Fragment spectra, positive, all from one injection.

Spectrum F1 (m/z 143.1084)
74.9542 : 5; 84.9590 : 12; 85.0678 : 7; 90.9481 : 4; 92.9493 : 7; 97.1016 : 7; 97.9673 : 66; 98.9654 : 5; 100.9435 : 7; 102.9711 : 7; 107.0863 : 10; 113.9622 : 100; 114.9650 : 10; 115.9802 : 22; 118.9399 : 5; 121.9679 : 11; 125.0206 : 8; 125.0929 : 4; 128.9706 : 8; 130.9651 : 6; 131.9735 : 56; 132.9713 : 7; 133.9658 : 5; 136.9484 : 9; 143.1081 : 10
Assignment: Fragments with one fitting formula: 97.1016 C7H13+. No confident formula. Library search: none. Observed at 11.4 min.

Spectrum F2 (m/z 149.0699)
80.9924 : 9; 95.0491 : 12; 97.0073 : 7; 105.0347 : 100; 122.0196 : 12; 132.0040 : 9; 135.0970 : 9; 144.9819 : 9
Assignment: Best ion formula, uncertain: C8H9N2O+. This scan alone may not settle the call. Observed at 12.8 min.

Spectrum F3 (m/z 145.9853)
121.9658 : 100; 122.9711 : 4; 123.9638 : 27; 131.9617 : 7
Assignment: Reads as inorganic or metal-containing ion. Observed at 10.7 min.

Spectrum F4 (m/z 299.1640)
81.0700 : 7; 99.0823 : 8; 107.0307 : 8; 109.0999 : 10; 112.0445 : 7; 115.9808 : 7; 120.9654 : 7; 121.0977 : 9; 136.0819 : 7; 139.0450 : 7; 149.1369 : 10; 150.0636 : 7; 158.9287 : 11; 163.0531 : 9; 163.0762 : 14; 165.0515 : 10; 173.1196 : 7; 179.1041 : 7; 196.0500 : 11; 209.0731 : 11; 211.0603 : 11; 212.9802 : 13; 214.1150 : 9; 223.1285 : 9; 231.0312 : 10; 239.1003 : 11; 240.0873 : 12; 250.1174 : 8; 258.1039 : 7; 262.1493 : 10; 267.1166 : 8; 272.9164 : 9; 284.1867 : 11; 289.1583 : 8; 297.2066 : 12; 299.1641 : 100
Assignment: Best ion formula, uncertain: C19H23O3+. This scan alone may not settle the call. Observed at 4.3 min.

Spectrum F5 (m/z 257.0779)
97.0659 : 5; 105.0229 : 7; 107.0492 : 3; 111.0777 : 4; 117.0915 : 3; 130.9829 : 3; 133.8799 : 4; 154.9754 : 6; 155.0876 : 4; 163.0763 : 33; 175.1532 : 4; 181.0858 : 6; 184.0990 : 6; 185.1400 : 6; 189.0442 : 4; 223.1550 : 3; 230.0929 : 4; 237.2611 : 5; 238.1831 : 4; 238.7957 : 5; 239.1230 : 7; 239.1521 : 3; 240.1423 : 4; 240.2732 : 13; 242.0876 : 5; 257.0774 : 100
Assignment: Fragments with one fitting formula: 117.0915 C6H13O2+, 107.0492 C7H7O+. No confident formula. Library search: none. Observed at 4.4 min.

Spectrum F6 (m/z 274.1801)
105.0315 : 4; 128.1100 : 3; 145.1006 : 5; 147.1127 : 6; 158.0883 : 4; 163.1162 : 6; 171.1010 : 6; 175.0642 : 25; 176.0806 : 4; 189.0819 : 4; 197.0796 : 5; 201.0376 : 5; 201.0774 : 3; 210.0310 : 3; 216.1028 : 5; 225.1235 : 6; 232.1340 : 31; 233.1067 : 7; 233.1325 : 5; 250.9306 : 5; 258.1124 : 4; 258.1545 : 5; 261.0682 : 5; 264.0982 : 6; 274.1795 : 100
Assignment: Best ion formula, uncertain: C17H24NO2+. This scan alone may not settle the call. Observed at 4.5 min.

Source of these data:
Organism: Homo sapiens
MS platform: maXis
Material: feces
Title: Danone fermentation study
Repository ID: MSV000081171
